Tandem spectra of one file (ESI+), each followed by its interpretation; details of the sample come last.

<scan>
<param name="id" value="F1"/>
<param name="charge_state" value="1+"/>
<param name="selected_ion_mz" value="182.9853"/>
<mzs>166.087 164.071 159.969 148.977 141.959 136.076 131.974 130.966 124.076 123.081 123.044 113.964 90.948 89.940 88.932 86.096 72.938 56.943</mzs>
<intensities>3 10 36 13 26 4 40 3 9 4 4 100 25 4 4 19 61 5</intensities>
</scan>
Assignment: Reads as inorganic or metal-containing ion. Confidence 0.80. Retention time: 1.6 min.

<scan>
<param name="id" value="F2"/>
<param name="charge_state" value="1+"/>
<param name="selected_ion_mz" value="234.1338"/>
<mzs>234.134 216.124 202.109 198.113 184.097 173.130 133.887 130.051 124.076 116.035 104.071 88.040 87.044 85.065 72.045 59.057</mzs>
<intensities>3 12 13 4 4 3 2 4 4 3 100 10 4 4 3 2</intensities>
<annotation>"precursor" "C10H18NO4+ loss of H2O" "C9H16NO4+ loss of CH4O" "" "" "" "" "C5H8NO3+" "C7H10NO+" "" "C4H10NO2+" "C3H6NO2+" "" "C5H9O+" "" ""</annotation>
</scan>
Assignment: Tentatively Methyl pantothenate, COC(=O)CCNC(=O)C(O)C(C)(C)CO (C10H19NO5, [M+H]+). Likely class: Carboxylic acids and derivatives. Confidence 0.63. Retention time: 1.6 min.
Chance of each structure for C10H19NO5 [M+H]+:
- Methyl pantothenate, COC(=O)CCNC(=O)C(O)C(C)(C)CO (63%)
- other (37%)

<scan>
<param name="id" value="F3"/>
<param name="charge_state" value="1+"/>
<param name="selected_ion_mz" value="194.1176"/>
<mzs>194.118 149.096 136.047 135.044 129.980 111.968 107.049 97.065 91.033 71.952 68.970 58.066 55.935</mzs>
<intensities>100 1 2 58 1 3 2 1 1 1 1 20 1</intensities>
<annotation>"precursor" "" "" "C8H7O2+ loss of C3H9N" "" "" "" "" "" "" "" "C3H8N+" ""</annotation>
</scan>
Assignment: Tentatively (4-carboxyphenyl)methyl-trimethylazanium, C[N+](C)(C)Cc1ccc(C(=O)O)cc1 or a related isomer (C11H16NO2, [M]+). Confidence 0.52. Retention time: 1.7 min.
Chance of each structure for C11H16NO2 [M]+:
- (4-carboxyphenyl)methyl-trimethylazanium, C[N+](C)(C)Cc1ccc(C(=O)O)cc1 (48%)
- (3-carboxyphenyl)methyl-trimethylazanium, C[N+](C)(C)Cc1cccc(C(=O)O)c1 (6%)
- other (46%)

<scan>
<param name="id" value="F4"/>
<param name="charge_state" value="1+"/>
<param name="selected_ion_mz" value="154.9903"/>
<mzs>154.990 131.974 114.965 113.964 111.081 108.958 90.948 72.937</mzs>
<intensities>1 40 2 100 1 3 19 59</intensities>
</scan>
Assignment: Reads as inorganic or metal-containing ion. Confidence 0.80. Retention time: 1.7 min.

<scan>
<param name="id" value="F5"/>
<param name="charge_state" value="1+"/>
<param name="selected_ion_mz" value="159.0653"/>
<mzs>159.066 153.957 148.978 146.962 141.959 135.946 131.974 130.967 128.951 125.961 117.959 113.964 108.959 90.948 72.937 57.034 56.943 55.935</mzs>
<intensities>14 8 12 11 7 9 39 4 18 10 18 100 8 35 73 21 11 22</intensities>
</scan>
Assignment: Tentative composition C7H11O4+. The call may need more than this one scan. Much of the strong signal is not assigned to this ion. Retention time: 1.7 min.

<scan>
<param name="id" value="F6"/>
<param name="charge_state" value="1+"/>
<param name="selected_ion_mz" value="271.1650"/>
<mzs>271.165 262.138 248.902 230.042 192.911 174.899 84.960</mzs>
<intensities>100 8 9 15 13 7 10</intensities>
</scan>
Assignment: Reads as inorganic or metal-containing ion. A better scan would help confirm this. Confidence 0.78. Retention time: 1.7 min.

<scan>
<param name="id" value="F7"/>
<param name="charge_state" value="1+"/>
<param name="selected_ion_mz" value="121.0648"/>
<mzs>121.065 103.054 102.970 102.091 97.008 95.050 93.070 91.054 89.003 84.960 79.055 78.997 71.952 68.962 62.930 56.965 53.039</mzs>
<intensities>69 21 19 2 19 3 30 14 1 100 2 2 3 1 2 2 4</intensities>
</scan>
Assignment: Ion formula C8H9O+; adduct and structure open. Retention time: 1.7 min.

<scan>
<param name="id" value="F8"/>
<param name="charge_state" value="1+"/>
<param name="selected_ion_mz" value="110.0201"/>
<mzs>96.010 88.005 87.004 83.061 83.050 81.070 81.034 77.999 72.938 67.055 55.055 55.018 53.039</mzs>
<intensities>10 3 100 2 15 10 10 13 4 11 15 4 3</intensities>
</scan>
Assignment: Probably not a sample metabolite as such: magnesium adduct ion, MgC2H4N3O+. A better scan would help confirm this. Confidence 0.90. Retention time: 1.7 min.

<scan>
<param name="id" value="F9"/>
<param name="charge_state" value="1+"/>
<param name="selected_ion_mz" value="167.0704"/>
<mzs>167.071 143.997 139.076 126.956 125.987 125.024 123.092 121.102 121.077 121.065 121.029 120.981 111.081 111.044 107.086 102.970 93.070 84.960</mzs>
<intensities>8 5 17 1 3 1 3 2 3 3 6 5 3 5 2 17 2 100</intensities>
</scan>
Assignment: Ion formula C9H11O3+; adduct and structure open. Much of the strong signal is not assigned to this ion. Retention time: 1.8 min.

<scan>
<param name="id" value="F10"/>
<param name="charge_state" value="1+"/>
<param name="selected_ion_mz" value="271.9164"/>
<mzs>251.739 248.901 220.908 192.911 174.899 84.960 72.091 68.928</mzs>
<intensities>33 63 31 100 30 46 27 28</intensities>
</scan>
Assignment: Reads as inorganic or metal-containing ion. Confidence 0.80. Retention time: 1.8 min.

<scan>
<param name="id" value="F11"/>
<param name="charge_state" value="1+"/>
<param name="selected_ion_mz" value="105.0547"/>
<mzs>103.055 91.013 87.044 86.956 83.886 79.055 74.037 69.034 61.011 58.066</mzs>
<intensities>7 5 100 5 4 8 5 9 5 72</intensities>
<annotation>"" "" "C4H7O2+ loss of H2O" "" "" "" "" "C4H5O+ loss of 2 H2O" "" ""</annotation>
</scan>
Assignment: Likely 4-Hydroxybutyric acid, O=C(O)CCCO (C4H8O3, [M+H]+). Confidence 0.74. Retention time: 1.8 min.
Chance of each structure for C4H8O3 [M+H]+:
- 4-Hydroxybutyric acid, O=C(O)CCCO (74%)
- 3-hydroxybutyric acid, CC(O)CC(=O)O (5%)
- other (21%)

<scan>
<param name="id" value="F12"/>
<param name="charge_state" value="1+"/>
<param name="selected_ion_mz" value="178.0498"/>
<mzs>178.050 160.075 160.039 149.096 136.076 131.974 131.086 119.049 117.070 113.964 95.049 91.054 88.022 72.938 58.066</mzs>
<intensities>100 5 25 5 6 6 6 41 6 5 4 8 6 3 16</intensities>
<annotation>"precursor" "" "C9H6NO2+ loss of H2O" "" "" "" "" "C8H7O+ loss of CHNO2" "" "" "C6H7O+ loss of C3HNO2" "C7H7+ loss of C2HNO3" "" "" ""</annotation>
</scan>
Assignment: Ion formula C9H8NO3+; adduct and structure open. A better scan would help confirm this. Confidence 0.97. Retention time: 1.9 min.

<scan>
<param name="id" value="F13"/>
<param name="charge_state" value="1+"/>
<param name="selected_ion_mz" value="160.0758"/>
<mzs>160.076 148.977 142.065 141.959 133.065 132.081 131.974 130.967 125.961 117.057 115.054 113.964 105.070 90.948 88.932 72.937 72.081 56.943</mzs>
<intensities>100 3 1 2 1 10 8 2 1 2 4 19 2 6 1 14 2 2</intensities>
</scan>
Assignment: Ion formula C10H10NO+; adduct and structure open. A better scan would help confirm this. Retention time: 1.9 min.

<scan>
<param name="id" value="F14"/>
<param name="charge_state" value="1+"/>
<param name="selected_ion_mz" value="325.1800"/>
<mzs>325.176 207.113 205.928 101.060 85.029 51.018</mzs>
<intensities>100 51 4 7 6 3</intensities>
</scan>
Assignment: By mass alone: 101.060 C5H9O2+, 85.029 C4H5O2+. Retention time: 1.9 min.

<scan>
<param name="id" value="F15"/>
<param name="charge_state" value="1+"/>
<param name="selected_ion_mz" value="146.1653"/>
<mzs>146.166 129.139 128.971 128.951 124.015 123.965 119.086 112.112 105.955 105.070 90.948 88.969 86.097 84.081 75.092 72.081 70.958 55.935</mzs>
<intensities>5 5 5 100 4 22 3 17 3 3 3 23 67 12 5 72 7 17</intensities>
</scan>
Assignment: Ion formula C7H20N3+; adduct and structure open. Much of the strong signal is not assigned to this ion. Retention time: 1.9 min.

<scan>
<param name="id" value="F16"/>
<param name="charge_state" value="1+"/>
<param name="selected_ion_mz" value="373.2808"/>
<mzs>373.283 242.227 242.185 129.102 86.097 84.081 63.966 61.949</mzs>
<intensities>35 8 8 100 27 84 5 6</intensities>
<annotation>"precursor" "" "" "C6H13N2O+" "C5H12N+" "C5H10N+" "" ""</annotation>
</scan>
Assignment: Tentatively Leu-Lys-Leu, CC(C)CC(N)C(=O)NC(CCCCN)C(=O)NC(CC(C)C)C(=O)O or a related isomer (C18H36N4O4, [M+H]+). Likely class: Polypeptides. Confidence 0.52. Retention time: 1.9 min.

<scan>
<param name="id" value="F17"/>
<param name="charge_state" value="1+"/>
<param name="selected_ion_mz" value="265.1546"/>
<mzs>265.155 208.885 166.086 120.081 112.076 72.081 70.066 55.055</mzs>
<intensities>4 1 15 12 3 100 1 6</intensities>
<annotation>"precursor" "" "C9H12NO2+ loss of C5H9NO" "C8H10N+" "" "C4H10N+" "" "C4H7+"</annotation>
</scan>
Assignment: Tentatively Valylphenylalanine, CC(C)C(N)C(=O)NC(Cc1ccccc1)C(=O)O or a related isomer (C14H20N2O3, [M+H]+). Likely class: Carboxylic acids and derivatives. Confidence 0.58. Retention time: 1.9 min.
Chance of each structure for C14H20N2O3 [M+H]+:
- Valylphenylalanine, CC(C)C(N)C(=O)NC(Cc1ccccc1)C(=O)O (58%)
- other (42%)

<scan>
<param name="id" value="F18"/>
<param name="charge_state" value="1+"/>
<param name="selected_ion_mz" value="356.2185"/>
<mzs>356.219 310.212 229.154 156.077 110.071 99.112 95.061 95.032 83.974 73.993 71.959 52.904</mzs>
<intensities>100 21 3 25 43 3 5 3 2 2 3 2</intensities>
<annotation>"precursor" "C16H28N3O3+ loss of CH2O2" "C11H21N2O3+" "C6H10N3O2+" "C5H8N3+" "" "C5H7N2+" "" "" "" "" ""</annotation>
</scan>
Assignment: C17H30N3O5+; most likely C17H29N3O5 as [M+H]+. No structure assigned. A better scan would help confirm this. Confidence 0.80. Retention time: 1.9 min.

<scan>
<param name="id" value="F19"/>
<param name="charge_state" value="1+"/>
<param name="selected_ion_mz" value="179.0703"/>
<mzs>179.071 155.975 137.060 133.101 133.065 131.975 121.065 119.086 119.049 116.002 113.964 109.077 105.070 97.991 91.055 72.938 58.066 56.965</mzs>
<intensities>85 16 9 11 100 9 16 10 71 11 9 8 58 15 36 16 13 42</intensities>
<annotation>"precursor" "" "C8H9O2+ loss of C2H2O" "" "C9H9O+ loss of CH2O2" "" "C8H9O+ loss of C2H2O2" "" "C8H7O+ loss of C2H4O2" "" "" "" "C8H9+ loss of C2H2O3" "" "C7H7+ loss of C3H4O3" "" "" ""</annotation>
</scan>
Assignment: C10H11O3+; most likely C10H10O3 as [M+H]+. No structure assigned. Confidence 0.87. Retention time: 2.0 min.
Chance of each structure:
- 2-Oxo-4-phenylbutyric acid, O=C(O)C(=O)CCc1ccccc1 as [M+H]+ (9%)
- Cladosporactone A, CC1(O)C=CC2=CC(=O)OCC2C1O as [M+H-H2O]+ (4%)
- other (87%)

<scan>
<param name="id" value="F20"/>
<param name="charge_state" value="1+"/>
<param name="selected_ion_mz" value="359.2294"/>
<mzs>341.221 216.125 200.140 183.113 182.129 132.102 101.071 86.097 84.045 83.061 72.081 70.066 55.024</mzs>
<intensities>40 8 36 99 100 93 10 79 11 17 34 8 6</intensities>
<annotation>"" "" "C9H18N3O2+" "C9H15N2O2+" "C9H16N3O+" "C6H14NO2+" "C4H9N2O+" "C5H12N+" "C4H6NO+" "C4H7N2+" "C4H10N+" "C4H8N+" ""</annotation>
</scan>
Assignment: Tentatively Gln-Val-Leu, CC(C)CC(NC(=O)C(NC(=O)C(N)CCC(N)=O)C(C)C)C(=O)O or a related isomer (C16H30N4O5, [M+H]+). Confidence 0.51. Retention time: 2.0 min.
Chance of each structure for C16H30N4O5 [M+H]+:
- Gln-Val-Leu, CC(C)CC(NC(=O)C(NC(=O)C(N)CCC(N)=O)C(C)C)C(=O)O (33%)
- Gln-Val-Ile, CCC(C)C(NC(=O)C(NC(=O)C(N)CCC(N)=O)C(C)C)C(=O)O (12%)
- other (55%)

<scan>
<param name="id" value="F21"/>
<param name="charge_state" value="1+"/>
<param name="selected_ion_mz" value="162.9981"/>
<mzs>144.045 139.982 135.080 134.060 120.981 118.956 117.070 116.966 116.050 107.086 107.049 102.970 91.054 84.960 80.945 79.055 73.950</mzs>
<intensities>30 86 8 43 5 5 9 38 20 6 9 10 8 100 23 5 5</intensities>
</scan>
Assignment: Reads as inorganic or metal-containing ion. Confidence 0.80. Retention time: 2.0 min.

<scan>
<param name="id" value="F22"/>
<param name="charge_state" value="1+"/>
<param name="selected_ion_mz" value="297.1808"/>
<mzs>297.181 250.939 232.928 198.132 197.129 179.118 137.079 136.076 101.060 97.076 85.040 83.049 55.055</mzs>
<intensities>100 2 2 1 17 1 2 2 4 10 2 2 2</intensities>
<annotation>"precursor" "" "" "" "C10H17N2O2+" "" "" "C8H10NO+" "C5H9O2+" "C5H9N2+" "C3H5N2O+" "C5H7O+" "C4H7+"</annotation>
</scan>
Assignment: Tentative composition C15H25N2O4+. Confidence 0.63. Retention time: 2.0 min.

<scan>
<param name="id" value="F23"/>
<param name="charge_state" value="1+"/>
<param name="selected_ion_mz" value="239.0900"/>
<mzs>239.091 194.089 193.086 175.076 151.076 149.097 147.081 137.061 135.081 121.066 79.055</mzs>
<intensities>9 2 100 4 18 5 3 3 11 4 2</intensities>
<annotation>"precursor" "" "C11H13O3+ loss of CH2O2" "C11H11O2+ loss of CH2O2 + H2O" "C9H11O2+ loss of C3H4O3" "C10H13O+ loss of C2H2O4" "" "" "C9H11O+" "" ""</annotation>
</scan>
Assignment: C12H15O5+; most likely C12H14O5 as [M+H]+. No structure assigned. Confidence 0.85. Retention time: 2.0 min.

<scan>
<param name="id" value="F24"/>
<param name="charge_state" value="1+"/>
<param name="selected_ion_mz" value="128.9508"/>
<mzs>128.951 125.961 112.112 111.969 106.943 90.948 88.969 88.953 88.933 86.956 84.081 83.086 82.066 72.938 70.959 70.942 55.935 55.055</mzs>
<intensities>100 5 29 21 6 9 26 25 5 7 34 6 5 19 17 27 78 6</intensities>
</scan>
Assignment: Reads as inorganic or metal-containing ion. Confidence 0.80. Retention time: 2.0 min.

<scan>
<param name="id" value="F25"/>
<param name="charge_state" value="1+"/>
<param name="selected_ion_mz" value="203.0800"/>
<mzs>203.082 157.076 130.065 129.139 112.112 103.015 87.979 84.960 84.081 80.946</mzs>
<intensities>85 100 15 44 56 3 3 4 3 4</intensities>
<annotation>"precursor" "C10H9N2+ loss of CH2O2" "C9H8N+ loss of C2H3NO2" "" "" "" "" "" "" ""</annotation>
</scan>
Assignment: C11H11N2O2+; most likely C11H10N2O2 as [M+H]+. No structure assigned. Confidence 0.85. Retention time: 2.0 min.

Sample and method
Source: Rattus norvegicus
MS platform: Q Exactive
Preparation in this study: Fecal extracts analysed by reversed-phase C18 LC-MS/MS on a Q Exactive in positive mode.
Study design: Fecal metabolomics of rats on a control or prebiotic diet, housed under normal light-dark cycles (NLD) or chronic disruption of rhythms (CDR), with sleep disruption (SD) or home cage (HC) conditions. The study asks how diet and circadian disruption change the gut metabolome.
Treatment: prebiotic diet
Setting: chronic disruption of rhythms
Material: feces
Dataset: ONR Primary - Rat - fecal
